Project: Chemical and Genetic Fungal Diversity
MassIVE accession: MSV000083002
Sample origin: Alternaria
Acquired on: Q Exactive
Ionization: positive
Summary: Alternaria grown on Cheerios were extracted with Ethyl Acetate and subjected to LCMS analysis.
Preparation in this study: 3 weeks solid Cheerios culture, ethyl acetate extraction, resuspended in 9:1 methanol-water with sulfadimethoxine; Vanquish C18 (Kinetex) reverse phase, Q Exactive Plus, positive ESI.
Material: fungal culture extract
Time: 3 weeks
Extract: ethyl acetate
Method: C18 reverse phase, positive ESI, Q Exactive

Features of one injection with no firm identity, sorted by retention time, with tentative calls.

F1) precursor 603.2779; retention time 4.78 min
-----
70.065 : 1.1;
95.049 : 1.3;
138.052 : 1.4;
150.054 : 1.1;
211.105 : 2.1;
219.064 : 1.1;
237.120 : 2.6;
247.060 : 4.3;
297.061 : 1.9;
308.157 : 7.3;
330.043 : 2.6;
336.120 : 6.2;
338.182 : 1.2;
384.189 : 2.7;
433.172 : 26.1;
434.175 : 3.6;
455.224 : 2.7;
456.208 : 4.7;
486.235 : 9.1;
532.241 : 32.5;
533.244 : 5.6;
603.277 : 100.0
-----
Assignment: Ion formula probably C28H44KN4O8+. Another ion of the same compound would help confirm this. Estimated probability 0.54.
Fragment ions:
95.049: C6H7O+
247.060: C13H11O5+
336.120: C15H23KNO5+
384.189: C16H31KN3O5+
456.208: C19H35KN3O7+
486.235: C24H37KN3O5+
532.241: C25H39KN3O7+ (C3H5NO lost)
603.277: precursor

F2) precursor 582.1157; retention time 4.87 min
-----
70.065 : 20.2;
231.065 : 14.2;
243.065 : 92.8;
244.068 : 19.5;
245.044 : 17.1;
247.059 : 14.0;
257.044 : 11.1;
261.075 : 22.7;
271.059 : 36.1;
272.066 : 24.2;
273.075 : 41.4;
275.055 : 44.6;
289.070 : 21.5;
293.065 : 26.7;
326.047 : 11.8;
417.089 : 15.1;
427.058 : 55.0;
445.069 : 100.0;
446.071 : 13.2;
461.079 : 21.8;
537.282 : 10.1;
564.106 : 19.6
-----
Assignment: Ion formula probably C27H24N3O10S+. A better scan would help confirm this. Estimated probability 0.76.
Fragment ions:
70.065: C4H8N+
231.065: C13H11O4+
272.066: C13H10N3O4+
275.055: C14H11O6+
326.047: C17H12NO4S+
417.089: C23H17N2O4S+
427.058: C20H15N2O7S+
445.069: C20H17N2O8S+
461.079: C24H17N2O6S+
564.106: C27H22N3O9S+ (H2O lost)

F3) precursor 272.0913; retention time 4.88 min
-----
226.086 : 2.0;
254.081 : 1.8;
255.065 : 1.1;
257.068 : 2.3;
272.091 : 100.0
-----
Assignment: Ion C15H14NO4+, likely [M+H]+ of C15H13NO4; structure open. Estimated probability 0.88.
Ranked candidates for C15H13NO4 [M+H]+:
0.14 Clausine K, COc1ccc2c(c1)[nH]c1cc(OC)c(C(=O)O)cc12
0.86 not listed
Fragment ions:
226.086: C14H12NO2+ (CH2O2 lost)
254.081: C15H12NO3+ (H2O lost)
255.065: C15H11O4+ (NH3 lost)
257.068: C14H11NO4+•
272.091: precursor

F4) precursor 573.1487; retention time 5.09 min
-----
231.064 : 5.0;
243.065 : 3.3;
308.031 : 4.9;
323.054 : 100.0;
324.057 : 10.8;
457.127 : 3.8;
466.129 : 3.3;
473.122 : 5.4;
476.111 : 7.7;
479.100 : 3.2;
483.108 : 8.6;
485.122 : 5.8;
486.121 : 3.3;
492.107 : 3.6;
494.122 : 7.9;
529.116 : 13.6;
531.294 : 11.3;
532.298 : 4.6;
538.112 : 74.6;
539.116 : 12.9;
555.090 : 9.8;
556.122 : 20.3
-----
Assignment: Ion C30H25N2O10+, likely [M+NH4]+ of C30H21NO10; structure open. Estimated probability 0.78.
Fragment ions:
231.064: C13H11O4+
323.054: C18H11O6+
473.122: C27H21O8+
476.111: C29H18NO6+ (CH7NO4 lost)
485.122: C28H21O8+ (C2H4N2O2 lost)
494.122: C29H20NO7+ (CH5NO3 lost)
538.112: C30H20NO9+ (H2O + NH3 lost)
556.122: C30H22NO10+ (NH3 lost)

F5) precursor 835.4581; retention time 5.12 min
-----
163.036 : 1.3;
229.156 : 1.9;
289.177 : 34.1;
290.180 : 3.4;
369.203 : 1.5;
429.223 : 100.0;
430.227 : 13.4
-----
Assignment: Ion formula probably C46H68NaO12+. Estimated probability 0.68.
Fragment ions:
289.177: C16H26NaO3+
429.223: C23H34NaO6+

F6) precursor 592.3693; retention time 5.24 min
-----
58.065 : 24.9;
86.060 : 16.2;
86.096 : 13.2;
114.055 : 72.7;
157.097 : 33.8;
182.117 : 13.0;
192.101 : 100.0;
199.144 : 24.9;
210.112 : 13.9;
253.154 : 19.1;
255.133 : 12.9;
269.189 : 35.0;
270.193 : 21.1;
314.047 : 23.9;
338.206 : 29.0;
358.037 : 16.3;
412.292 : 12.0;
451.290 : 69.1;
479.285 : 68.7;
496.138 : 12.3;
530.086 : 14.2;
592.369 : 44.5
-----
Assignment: Likely Destruxin A4, C=CCC1OC(=O)CCNC(=O)C(C)N(C)C(=O)C(C(C)CC)N(C)C(=O)C(C(C)CC)NC(=O)C2CCCN2C1=O or a close isomer (C30H49N5O7, [M+H]+). Class: Peptidomimetics. Estimated probability 0.82.
Fragment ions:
58.065: C3H8N+
86.060: C4H8NO+
86.096: C5H12N+
114.055: C5H8NO2+
157.097: C7H13N2O2+
182.117: C10H16NO2+
192.101: C11H14NO2+
199.144: C10H19N2O2+
210.112: C11H16NO3+
253.154: C13H21N2O3+
255.133: C12H19N2O4+
269.189: C19H25O+
270.193: C12H24N5O2+
338.206: C17H28N3O4+
412.292: C20H38N5O4+
451.290: C23H39N4O5+
479.285: C24H39N4O6+
592.369: precursor

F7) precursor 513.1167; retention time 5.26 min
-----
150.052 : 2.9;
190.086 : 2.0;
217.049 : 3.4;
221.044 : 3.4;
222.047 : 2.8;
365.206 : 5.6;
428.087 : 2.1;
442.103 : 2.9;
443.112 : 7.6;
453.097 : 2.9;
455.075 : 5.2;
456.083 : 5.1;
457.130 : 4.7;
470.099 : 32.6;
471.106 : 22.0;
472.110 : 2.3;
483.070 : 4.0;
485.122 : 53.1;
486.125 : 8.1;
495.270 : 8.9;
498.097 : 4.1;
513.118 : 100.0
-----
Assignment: Ion formula probably C29H21O9+. Estimated probability 0.63.
Fragment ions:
217.049: C12H9O4+
221.044: C11H9O5+
443.112: C26H19O7+ (C3H2O2 lost)
453.097: C27H17O7+ (C2H4O2 lost)
455.075: C26H15O8+ (C3H6O lost)
470.099: C27H18O8+•
471.106: C27H19O8+ (C2H2O lost)
483.070: C27H15O9+ (C2H6 lost)
485.122: C28H21O8+ (CO lost)
513.118: precursor

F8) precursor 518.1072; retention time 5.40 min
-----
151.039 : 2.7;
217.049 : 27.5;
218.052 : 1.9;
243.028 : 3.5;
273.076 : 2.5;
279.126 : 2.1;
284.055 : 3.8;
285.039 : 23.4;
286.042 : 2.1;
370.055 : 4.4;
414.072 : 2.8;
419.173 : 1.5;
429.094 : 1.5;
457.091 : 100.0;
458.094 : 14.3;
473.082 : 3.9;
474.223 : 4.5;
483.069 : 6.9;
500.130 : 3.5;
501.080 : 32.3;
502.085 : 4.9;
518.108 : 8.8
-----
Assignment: Ion formula probably C27H20NO10+. Estimated probability 0.51.
Fragment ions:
217.049: C12H9O4+
285.039: C15H9O6+
370.055: C18H12NO8+
457.091: C26H17O8+ (CH3NO2 lost)
483.069: C27H15O9+ (H2O + NH3 lost)
501.080: C27H17O10+ (NH3 lost)
518.108: precursor

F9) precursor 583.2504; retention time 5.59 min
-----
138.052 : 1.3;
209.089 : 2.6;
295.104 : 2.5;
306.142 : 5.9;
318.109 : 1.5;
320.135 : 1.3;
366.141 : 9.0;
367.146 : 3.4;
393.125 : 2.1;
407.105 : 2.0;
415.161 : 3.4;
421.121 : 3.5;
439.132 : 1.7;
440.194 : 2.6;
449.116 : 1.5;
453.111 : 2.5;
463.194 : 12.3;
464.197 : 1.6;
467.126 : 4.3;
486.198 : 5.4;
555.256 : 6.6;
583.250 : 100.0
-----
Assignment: Ion formula probably C31H36N4NaO6+. Another ion of the same compound would help confirm this. Estimated probability 0.70.
Fragment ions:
138.052: C5H9NNaO2+
209.089: C8H14N2NaO3+
295.104: C15H16N2NaO3+
306.142: C13H21N3NaO4+
320.135: C17H19N3NaO2+
366.141: C18H21N3NaO4+
440.194: C25H27N3NaO3+
463.194: C23H28N4NaO5+
486.198: C26H29N3NaO5+ (C5H7NO lost)
555.256: C30H36N4NaO5+ (CO lost)
583.250: precursor

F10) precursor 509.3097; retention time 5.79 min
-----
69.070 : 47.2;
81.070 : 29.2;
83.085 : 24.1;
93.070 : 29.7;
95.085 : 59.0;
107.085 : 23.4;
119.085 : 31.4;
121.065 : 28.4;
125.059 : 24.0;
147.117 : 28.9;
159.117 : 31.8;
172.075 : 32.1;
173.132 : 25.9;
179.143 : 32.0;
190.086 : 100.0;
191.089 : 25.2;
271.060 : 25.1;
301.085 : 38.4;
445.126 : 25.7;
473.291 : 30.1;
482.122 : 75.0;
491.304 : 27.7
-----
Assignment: Composition C28H45O8+; not identified further. Estimated probability 1.00.
Fragment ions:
69.070: C5H9+
81.070: C6H9+
83.085: C6H11+
93.070: C7H9+
95.085: C7H11+
107.085: C8H11+
119.085: C9H11+
121.065: C8H9O+
125.059: C7H9O2+
147.117: C11H15+
159.117: C12H15+
173.132: C13H17+
179.143: C12H19O+
271.060: C15H11O5+

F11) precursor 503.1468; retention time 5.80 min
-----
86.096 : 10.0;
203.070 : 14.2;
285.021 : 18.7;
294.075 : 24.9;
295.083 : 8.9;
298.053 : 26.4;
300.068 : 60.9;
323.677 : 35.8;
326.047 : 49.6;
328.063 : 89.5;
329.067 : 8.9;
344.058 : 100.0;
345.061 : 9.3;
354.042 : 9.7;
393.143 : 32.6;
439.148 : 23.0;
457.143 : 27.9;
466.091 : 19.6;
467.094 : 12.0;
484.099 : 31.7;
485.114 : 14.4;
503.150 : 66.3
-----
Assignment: Losses from the precursor: CH2O2 to 457.143, C8H13NO5 to 300.068. Ranked ion formulas (unconfirmed): C24H27N2O8S+ 0.54. Under C24H27N2O8S+: peaks explained: 457.143 C23H25N2O6S+, 439.148 C23H23N2O7+, 393.143 C22H21N2O5+, 354.042 C18H12NO5S+, 344.058 C17H14NO5S+, 328.063 C17H14NO4S+, 326.047 C17H12NO4S+, 300.068 C16H14NO3S+, 298.053 C16H12NO3S+, 294.075 C17H12NO4+, 285.021 C15H9O4S+, 203.070 C12H11O3+, 86.096 C5H12N+.

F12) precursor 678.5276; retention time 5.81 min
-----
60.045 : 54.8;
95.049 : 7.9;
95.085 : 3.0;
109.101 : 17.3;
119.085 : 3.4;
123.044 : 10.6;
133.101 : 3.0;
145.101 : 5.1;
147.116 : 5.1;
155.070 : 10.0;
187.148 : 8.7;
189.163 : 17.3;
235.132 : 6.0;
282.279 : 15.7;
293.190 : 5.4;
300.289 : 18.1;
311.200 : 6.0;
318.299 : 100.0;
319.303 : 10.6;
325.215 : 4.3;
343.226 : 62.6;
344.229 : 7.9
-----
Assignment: Ranked ion formulas (unconfirmed): C40H72NO7+ 0.79. The first would be C40H71NO7 as [M+H]+. Under C40H72NO7+: peaks explained: 343.226 C22H31O3+, 325.215 C22H29O2+, 318.299 C18H40NO3+, 311.200 C21H27O2+, 300.289 C18H38NO2+, 293.190 C21H25O+, 282.279 C18H36NO+, 235.132 C14H19O3+, 189.163 C14H21+, 187.148 C14H19+, 155.070 C8H11O3+, 147.116 C11H15+, 145.101 C11H13+, 123.044 C7H7O2+, 109.101 C8H13+, 95.049 C6H7O+, 60.045 C2H6NO+.

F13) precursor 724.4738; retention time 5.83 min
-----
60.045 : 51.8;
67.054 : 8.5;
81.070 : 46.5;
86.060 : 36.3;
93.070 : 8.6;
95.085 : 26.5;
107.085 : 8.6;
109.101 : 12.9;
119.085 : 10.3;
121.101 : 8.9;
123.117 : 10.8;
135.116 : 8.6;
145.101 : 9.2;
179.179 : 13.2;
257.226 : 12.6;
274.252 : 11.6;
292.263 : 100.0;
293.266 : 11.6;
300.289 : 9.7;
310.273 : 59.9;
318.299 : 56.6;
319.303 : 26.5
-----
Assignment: Low-mass fragments fit 145.101 C11H13+, 135.116 C10H15+, 123.117 C9H15+, 119.085 C9H11+, 109.101 C8H13+, 107.085 C8H11+, 95.085 C7H11+, 93.070 C7H9+, 86.060 C4H8NO+, 81.070 C6H9+, 67.054 C5H7+, 60.045 C2H6NO+. Ranked ion formulas (unconfirmed): C41H67NNaO8+ 0.12.

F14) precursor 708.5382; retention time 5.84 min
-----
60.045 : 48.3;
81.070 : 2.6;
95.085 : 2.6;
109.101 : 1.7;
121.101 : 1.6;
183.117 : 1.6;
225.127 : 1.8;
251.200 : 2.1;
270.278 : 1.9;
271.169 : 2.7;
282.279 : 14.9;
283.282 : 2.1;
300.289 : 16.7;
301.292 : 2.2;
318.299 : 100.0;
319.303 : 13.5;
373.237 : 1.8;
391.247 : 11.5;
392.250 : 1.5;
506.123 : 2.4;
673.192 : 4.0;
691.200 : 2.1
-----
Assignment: Ranked ion formulas (unconfirmed): C41H74NO8+ 0.67. The first would be C41H73NO8 as [M+H]+. Under C41H74NO8+: peaks explained: 391.247 C23H35O5+, 318.299 C18H40NO3+, 300.289 C18H38NO2+, 282.279 C18H36NO+, 60.045 C2H6NO+.

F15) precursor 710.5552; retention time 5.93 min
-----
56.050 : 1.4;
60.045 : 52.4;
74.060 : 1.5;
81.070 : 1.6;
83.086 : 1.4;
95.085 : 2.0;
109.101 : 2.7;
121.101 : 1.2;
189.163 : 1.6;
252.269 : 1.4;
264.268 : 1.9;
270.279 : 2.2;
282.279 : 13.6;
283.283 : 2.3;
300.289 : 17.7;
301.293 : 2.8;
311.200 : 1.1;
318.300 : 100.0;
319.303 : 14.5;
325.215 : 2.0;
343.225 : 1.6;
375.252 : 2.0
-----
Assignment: Ion formula probably C41H76NO8+. Estimated probability 0.57.
Fragment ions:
282.279: C18H36NO+
300.289: C18H38NO2+
318.300: C18H40NO3+

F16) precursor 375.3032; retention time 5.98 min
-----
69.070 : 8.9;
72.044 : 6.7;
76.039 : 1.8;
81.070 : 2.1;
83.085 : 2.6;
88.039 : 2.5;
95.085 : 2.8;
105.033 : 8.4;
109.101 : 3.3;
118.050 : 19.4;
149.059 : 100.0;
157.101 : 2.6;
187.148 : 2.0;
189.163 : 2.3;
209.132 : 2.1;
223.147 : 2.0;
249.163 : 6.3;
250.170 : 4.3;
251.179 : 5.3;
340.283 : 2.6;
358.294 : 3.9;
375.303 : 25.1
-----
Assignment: Ion formula probably C28H39+. Another ion of the same compound would help confirm this. Much of the strong signal is not assigned to this ion.

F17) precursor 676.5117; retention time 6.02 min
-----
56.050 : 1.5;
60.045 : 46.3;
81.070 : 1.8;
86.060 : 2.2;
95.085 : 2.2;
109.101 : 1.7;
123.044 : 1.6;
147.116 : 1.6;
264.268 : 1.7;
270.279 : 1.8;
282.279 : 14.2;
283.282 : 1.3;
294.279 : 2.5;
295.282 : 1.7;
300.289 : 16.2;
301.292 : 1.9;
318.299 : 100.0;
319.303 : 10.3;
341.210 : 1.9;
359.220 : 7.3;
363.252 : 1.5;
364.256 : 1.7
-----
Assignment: Low-mass fragments fit 60.045 C2H6NO+. Ranked ion formulas (unconfirmed): C40H70NO7+ 0.44.

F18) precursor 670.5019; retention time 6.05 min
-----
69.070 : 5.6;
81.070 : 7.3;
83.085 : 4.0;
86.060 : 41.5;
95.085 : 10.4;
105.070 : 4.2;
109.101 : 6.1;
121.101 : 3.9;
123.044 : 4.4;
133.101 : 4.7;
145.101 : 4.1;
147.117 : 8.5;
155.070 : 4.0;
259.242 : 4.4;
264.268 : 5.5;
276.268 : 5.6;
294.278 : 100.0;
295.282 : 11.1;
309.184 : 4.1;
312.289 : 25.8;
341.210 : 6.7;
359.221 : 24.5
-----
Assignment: Ion formula probably C41H68NO6+. Estimated probability 0.57.
Ranked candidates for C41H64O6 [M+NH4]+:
0.05 CC=C(C)C(=O)OC1C(OC(=O)C(C)=CC)C2(CO)C(O)CC3(C)C(=CCC4C5(C)CCC(C)C(C)(C)C5CCC43C)C2CC1(C)C
0.05 CC=C(C)C(=O)OC1C2OC(C)(C)OCC23C(O)CC2(C)C(=CCC4C5(C)CCC6OC(C)(C)CC6(C)C5CCC42C)C3CC1(C)C
0.90 not listed
Fragment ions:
69.070: C5H9+
81.070: C6H9+
86.060: C4H8NO+
95.085: C7H11+
105.070: C8H9+
109.101: C8H13+
123.044: C7H7O2+
133.101: C10H13+
145.101: C11H13+
147.117: C11H15+
155.070: C8H11O3+
259.242: C19H31+
264.268: C18H34N+
276.268: C19H34N+
294.278: C19H36NO+
309.184: C21H25O2+
312.289: C19H38NO2+
341.210: C22H29O3+
359.221: C22H31O4+

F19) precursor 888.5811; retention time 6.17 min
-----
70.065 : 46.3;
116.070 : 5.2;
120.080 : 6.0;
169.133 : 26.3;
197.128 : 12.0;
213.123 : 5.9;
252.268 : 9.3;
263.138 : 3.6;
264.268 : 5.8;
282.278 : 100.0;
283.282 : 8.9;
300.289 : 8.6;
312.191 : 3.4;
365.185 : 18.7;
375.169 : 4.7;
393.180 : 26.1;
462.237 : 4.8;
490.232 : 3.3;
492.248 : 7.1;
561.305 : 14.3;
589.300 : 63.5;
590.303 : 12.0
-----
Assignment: Low-mass fragments fit 169.133 C9H17N2O+, 120.080 C8H10N+, 116.070 C5H10NO2+, 70.065 C4H8N+. Possible markers: 70.065 (proline immonium).

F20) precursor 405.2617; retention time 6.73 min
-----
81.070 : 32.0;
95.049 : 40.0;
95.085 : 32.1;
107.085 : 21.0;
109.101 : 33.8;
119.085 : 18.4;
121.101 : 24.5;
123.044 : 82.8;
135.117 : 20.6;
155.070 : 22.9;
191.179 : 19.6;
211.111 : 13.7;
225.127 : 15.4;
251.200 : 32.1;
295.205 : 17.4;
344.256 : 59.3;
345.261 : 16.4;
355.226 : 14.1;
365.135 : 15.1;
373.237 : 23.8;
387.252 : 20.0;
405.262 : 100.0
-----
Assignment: Ion C24H37O5+, likely [M+H]+ of C24H36O5; structure open. Class: Prenol lipids. Estimated probability 0.79.
Fragment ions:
81.070: C6H9+
95.049: C6H7O+
95.085: C7H11+
107.085: C8H11+
109.101: C8H13+
119.085: C9H11+
123.044: C7H7O2+
135.117: C10H15+
155.070: C8H11O3+
191.179: C14H23+
211.111: C15H15O+
251.200: C16H27O2+
295.205: C21H27O+
355.226: C23H31O3+ (CH6O2 lost)
373.237: C23H33O4+ (CH4O lost)
387.252: C24H35O4+ (H2O lost)
405.262: precursor

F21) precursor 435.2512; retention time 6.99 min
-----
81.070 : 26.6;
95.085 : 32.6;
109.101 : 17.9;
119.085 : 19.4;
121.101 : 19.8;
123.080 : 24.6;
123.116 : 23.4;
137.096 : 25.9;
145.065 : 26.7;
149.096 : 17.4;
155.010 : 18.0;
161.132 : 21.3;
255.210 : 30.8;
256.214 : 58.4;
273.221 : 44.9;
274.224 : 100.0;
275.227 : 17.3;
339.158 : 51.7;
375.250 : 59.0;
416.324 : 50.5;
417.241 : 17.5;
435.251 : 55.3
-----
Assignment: Ion formula probably C26H36NaO4+. Another ion of the same compound would help confirm this. Estimated probability 0.59.
Fragment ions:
81.070: C6H9+
95.085: C7H11+
109.101: C8H13+
119.085: C9H11+
123.080: C8H11O+
123.116: C9H15+
137.096: C9H13O+
145.065: C10H9O+
149.096: C10H13O+
161.132: C12H17+
255.210: C19H27+
273.221: C19H29O+
435.251: precursor

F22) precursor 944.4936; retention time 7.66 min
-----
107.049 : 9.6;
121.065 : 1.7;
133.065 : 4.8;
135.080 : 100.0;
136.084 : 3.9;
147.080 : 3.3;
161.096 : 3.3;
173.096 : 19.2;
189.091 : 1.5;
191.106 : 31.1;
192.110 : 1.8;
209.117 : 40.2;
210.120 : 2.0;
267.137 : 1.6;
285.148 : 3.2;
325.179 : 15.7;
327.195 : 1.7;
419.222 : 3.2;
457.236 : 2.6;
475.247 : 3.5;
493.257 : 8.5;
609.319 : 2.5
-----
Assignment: Ion C57H70NO11+, likely [M+NH4]+ of C57H66O11; structure open. Estimated probability 0.85.
Ranked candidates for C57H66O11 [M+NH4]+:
0.16 CC(C)(c1ccc(OCC(O)CO)cc1)c1ccc(OCC(O)COc2ccc(C(C)(C)c3ccc(OCC(O)COc4ccc(C(C)(C)c5ccc(OCC6CO6)cc5)cc4)cc3)cc2)cc1 (in silico)
0.84 not listed
Fragment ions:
107.049: C7H7O+
133.065: C9H9O+
135.080: C9H11O+
173.096: C12H13O+
191.106: C12H15O2+
209.117: C12H17O3+
325.179: C21H25O3+
493.257: C30H37O6+
